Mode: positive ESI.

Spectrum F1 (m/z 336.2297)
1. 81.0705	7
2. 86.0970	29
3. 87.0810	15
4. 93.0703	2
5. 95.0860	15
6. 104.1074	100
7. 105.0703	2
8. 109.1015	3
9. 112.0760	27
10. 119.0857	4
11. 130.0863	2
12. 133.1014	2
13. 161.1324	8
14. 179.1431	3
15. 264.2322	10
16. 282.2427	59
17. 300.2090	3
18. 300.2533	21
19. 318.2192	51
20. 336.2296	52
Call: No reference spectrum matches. No formula scored well. Mass differences fit H2O to 318.2192, HCl to 300.2533. Small ions: 112.0760 C6H10NO+, 104.1074 C5H14NO+, 95.0860 C7H11+, 87.0810 C5H11O+, 86.0970 C5H12N+. Commonly read as 104.1074 (choline), 86.0970 (leucine or isoleucine immonium), though other structures fit. It comes off at 8.7 min.

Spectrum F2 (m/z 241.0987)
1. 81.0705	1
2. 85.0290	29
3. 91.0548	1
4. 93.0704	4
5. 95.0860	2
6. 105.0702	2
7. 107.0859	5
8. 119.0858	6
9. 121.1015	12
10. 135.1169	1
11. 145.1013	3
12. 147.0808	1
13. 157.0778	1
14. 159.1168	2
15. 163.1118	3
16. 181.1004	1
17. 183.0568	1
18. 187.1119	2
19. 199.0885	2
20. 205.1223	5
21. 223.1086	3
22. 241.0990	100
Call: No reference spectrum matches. Tentative formulas, best first: C12H18O3P+ (82% of fragment height); C13H18ClO2+ (93% of fragment height). Small ions: 121.1015 C9H13+, 119.0858 C9H11+, 107.0859 C8H11+, 93.0704 C7H9+, 85.0290 C4H5O2+. It comes off at 8.7 min.

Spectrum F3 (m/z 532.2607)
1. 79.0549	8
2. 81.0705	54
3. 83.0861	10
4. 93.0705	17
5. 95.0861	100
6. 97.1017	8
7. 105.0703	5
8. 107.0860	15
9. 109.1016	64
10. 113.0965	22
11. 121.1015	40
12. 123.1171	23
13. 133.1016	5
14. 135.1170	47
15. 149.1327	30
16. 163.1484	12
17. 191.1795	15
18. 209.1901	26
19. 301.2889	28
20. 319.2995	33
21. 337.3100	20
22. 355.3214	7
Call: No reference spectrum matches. No formula scored well. Small ions: 135.1170 C10H15+, 121.1015 C9H13+, 109.1016 C8H13+, 95.0861 C7H11+, 81.0705 C6H9+. It comes off at 8.7 min.

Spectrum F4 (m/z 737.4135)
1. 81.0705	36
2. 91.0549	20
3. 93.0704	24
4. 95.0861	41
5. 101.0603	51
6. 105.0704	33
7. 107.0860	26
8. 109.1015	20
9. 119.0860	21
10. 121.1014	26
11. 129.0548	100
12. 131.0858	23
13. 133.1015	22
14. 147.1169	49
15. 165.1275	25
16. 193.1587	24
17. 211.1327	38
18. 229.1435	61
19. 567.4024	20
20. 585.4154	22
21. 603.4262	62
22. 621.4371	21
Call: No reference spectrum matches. No formula scored well. Small ions: 147.1169 C11H15+, 129.0548 C6H9O3+, 101.0603 C5H9O2+, 95.0861 C7H11+, 81.0705 C6H9+. It comes off at 8.8 min.

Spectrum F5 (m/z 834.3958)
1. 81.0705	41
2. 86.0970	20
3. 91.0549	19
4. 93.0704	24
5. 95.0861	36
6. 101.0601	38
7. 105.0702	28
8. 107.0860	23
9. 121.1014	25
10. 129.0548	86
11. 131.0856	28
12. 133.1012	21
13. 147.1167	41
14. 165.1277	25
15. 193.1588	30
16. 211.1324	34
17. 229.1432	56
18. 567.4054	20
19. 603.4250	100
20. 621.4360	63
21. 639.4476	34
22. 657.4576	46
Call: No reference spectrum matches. No formula scored well. Small ions: 147.1167 C11H15+, 129.0548 C6H9O3+, 101.0601 C5H9O2+, 95.0861 C7H11+, 81.0705 C6H9+. It comes off at 8.8 min.

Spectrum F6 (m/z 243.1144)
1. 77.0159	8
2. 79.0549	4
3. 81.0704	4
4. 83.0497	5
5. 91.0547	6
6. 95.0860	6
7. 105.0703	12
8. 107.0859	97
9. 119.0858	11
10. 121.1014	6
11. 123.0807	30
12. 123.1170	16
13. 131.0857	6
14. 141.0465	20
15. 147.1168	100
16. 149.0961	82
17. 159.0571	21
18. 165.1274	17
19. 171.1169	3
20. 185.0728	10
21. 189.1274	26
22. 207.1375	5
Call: Best ion formula, uncertain: C13H20ClO2+. Confidence 0.78. It comes off at 8.9 min.

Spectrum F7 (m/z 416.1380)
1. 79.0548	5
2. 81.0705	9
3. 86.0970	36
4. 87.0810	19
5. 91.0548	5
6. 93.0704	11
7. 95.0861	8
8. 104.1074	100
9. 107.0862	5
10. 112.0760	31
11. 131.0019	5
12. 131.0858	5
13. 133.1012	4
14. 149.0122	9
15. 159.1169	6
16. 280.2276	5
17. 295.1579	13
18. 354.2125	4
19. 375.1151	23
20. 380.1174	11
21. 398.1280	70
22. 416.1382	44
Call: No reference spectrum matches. Tentative formulas, best first: C23H24NNaO3P+ (93% of fragment height). Mass differences fit H2O to 398.1280, 2 H2O to 380.1174. Small ions: 112.0760 C6H10NO+, 104.1074 C5H14NO+, 93.0704 C7H9+, 87.0810 C5H11O+, 86.0970 C5H12N+. Commonly read as 104.1074 (choline), 86.0970 (leucine or isoleucine immonium), though other structures fit. It comes off at 9.0 min.

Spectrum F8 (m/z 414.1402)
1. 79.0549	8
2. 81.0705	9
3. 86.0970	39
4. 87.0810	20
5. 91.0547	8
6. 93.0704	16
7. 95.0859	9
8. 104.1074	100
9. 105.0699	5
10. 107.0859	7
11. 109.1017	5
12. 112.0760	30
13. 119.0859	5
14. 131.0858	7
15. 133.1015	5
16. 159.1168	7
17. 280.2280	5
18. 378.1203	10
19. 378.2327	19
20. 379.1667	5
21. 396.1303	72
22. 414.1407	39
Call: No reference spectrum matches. Tentative formulas, best first: C18H24NO10+ (91% of fragment height); C19H28NO5S2+ (91% of fragment height). Mass differences fit H2O to 396.1303, 2 H2O to 378.1203. Small ions: 112.0760 C6H10NO+, 104.1074 C5H14NO+, 93.0704 C7H9+, 87.0810 C5H11O+, 86.0970 C5H12N+. Commonly read as 104.1074 (choline), 86.0970 (leucine or isoleucine immonium), though other structures fit. It comes off at 9.0 min.

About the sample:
Organism listed for the study: Lingulodinium
Instrument: Q Exactive
Method: positive mode
Setting: coastal pier, red tide bloom
Material: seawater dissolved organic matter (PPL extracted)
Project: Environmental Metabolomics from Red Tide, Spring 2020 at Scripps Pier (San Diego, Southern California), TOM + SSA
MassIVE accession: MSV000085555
